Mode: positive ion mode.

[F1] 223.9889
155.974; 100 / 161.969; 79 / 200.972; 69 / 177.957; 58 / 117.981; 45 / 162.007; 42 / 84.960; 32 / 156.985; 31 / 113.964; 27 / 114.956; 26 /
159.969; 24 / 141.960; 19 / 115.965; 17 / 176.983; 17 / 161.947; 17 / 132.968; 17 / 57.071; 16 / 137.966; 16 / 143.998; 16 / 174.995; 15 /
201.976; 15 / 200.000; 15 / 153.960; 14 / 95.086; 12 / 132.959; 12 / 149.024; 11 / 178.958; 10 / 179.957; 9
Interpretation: Reads as inorganic or metal-containing ion. This scan alone may not settle the call. RT 273 s.

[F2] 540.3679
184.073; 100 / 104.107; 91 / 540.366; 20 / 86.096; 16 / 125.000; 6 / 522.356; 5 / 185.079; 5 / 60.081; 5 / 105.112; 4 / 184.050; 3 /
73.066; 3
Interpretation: C26H55NO8P+; most likely C26H54NO8P as [M+H]+. No structure assigned. Class: Glycerophospholipids. RT 274 s.
Assigned peaks: 540.366 C26H55NO8P+ (precursor); 522.356 C26H53NO7P+ loss of H2O; 184.073 C5H15NO4P+; 125.000 C2H6O4P+; 104.107 C5H14NO+; 86.096 C5H12N+; 60.081 C3H10N+

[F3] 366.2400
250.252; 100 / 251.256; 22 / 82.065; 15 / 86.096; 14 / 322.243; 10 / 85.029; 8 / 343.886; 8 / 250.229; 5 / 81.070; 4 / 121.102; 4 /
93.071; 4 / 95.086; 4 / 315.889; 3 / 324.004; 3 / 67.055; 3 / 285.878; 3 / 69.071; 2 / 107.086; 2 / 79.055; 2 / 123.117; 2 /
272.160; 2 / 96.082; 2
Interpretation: C17H37NO5P+; most likely C17H36NO5P as [M+H]+. No structure assigned. RT 274 s.

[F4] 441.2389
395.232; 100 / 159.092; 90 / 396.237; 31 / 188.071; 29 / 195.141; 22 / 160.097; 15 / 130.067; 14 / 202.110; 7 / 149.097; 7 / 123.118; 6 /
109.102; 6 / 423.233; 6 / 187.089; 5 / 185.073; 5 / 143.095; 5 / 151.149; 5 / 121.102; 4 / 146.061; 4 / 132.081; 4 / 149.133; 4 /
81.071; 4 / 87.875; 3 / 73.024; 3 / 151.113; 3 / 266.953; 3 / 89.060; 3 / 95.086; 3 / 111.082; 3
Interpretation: Precursor loses CH2O2 to 395.232. By mass alone: 159.092 C10H11N2+, 149.097 C10H13O+, 109.102 C8H13+. RT 274 s.

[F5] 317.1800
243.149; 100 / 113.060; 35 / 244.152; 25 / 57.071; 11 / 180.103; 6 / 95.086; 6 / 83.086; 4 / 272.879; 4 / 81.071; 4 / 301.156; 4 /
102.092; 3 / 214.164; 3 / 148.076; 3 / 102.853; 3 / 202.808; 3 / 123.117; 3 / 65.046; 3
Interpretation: By mass alone: 95.086 C7H11+, 57.071 C4H9+. RT 275 s.

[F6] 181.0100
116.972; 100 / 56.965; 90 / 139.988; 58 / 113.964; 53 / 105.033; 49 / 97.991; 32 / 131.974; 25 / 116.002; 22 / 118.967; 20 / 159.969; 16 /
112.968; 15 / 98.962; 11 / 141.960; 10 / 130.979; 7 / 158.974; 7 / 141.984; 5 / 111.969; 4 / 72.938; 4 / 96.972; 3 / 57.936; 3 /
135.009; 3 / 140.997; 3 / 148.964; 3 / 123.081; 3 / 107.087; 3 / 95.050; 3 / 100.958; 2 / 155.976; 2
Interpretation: Reads as inorganic or metal-containing ion. RT 275 s.

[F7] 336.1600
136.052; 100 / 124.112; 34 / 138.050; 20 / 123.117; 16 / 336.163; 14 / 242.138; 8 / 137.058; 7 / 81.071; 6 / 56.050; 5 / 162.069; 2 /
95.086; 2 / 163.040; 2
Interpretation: By mass alone: 124.112 C8H14N+, 123.117 C9H15+, 81.071 C6H9+, 56.050 C3H6N+. RT 276 s.

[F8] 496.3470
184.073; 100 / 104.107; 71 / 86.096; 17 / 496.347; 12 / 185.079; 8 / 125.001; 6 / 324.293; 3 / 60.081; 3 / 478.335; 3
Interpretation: By mass alone: 104.107 C5H14NO+, 86.096 C5H12N+. RT 277 s.

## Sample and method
Source: Homo sapiens
Mass spectrometer: Q Exactive
Preparation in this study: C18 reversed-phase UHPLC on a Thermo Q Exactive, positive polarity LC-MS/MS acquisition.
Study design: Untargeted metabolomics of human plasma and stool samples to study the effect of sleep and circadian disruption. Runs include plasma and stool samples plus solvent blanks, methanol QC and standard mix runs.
Material: blood plasma
Method: C18 RP-UHPLC, positive mode, Q Exactive
Study: ONR HumanStudy
Repository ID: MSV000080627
